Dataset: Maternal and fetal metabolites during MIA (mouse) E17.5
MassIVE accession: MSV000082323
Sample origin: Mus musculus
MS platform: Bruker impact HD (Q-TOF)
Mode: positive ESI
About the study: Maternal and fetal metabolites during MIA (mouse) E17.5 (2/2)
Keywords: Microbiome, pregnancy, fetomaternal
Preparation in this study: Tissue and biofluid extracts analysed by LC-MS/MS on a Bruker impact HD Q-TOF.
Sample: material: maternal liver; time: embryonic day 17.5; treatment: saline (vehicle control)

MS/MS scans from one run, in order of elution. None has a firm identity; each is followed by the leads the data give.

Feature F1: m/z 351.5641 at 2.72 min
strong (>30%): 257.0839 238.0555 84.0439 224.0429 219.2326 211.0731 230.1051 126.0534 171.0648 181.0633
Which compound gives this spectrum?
By mass alone: 84.0439 C4H6NO+. Possible markers: 84.0439 (glutamate or glutamine fragment). No confident formula. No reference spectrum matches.

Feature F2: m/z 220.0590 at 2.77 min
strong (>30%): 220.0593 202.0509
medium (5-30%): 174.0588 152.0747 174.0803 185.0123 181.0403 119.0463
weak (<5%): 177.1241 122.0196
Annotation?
Ion formula C9H11NNaO4+; adduct and structure open. This ion alone may not settle the call.

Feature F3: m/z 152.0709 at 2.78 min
strong (>30%): 152.0703 [C8H10NO2+ (precursor)]
medium (5-30%): 108.0443 [C6H6NO+] 134.0600 [C8H8NO+] 106.0665 128.9932 142.0369 94.0647 [C6H8N+] 150.0368 111.0060
weak (<5%): 108.0273
What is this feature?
C8H10NO2+; most likely C8H9NO2 as [M+H]+. No structure assigned. Confidence 0.76.

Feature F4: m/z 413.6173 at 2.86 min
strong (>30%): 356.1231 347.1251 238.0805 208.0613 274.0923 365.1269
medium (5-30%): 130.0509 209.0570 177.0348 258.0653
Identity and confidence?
By mass alone: 130.0509 C5H8NO3+. No confident formula. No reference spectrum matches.

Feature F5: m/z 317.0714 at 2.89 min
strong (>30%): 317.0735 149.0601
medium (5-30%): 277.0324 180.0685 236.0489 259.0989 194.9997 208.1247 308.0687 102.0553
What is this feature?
By mass alone: 102.0553 C4H8NO2+. No confident formula. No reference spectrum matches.

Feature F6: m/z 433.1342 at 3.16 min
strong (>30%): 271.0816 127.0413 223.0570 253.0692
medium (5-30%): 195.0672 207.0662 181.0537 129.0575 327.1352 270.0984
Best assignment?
Precursor loses C6H10O5 to 271.0816, C6H12O6 to 253.0692. No confident formula. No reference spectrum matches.

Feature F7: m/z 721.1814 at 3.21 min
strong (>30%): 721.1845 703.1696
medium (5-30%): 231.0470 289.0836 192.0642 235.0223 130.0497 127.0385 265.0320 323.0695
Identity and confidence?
Precursor loses H2O to 703.1696. By mass alone: 130.0497 C5H8NO3+. No confident formula. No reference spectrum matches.

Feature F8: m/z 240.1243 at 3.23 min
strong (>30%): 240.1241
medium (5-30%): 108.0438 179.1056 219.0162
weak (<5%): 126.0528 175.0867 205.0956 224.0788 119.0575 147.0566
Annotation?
Tentative formulas, best first: C12H18NO4+ (score 0.17, explains 35%). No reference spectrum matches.

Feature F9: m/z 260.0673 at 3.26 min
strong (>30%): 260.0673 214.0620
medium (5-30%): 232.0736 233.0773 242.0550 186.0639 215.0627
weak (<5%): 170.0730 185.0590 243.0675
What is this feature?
C12H10N3O4+; most likely C12H9N3O4 as [M+H]+. No structure assigned.

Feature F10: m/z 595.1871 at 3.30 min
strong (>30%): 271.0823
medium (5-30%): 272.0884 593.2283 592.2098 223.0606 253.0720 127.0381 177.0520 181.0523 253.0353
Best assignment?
Precursor loses C12H20O10 to 271.0823. No confident formula. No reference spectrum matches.

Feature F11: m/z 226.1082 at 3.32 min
strong (>30%): 226.1084 [C11H16NO4+ (precursor)]
medium (5-30%): 126.0543 [C6H8NO2+]
weak (<5%): 151.0833 175.1188 202.0601 167.0579 168.1028 [C9H14NO2+] 180.1078 202.0088 209.1154
Best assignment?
C11H16NO4+; most likely C11H15NO4 as [M+H]+. No structure assigned. This scan alone may not settle the call. Confidence 0.74.

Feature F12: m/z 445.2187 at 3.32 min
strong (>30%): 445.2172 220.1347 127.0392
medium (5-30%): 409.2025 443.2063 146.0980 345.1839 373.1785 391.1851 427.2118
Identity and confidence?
Precursor loses 3 H2O to 391.1851. No confident formula. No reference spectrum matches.

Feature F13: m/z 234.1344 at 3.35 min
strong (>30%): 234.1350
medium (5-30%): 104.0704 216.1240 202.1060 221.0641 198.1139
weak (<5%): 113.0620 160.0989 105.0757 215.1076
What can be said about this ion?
Tentatively Hopantenic acid, CC(C)(CO)C(O)C(=O)NCCCC(=O)O (C10H19NO5, [M+H]+).

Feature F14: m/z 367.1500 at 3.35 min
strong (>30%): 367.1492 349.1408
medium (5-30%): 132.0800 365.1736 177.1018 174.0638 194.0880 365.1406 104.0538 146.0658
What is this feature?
No confident formula. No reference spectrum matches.

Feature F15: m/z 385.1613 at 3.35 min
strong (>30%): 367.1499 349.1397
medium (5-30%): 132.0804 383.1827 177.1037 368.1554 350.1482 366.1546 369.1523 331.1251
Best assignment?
Precursor loses H2O to 367.1499, 2 H2O to 349.1397. By mass alone: 132.0804 C9H10N+. No confident formula. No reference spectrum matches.
